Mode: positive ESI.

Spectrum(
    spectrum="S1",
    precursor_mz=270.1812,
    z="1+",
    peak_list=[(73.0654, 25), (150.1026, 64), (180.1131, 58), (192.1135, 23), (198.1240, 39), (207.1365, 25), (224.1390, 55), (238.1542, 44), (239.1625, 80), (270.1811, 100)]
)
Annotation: Fragments with one fitting formula: 150.1026 C8H12N3+, 73.0654 C4H9O+. Eluted at 1.8 min.

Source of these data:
Source: Euphorbiaceae
MS platform: Q-Exactive Plus
Preparation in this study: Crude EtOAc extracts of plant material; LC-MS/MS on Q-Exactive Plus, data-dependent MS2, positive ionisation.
Material: plant crude extract
Method: Q-Exactive Plus, ddMS2, positive mode
Setting: New Caledonia
Extract: ethyl acetate
Project: New Caledonian Euphorbiaceae part2
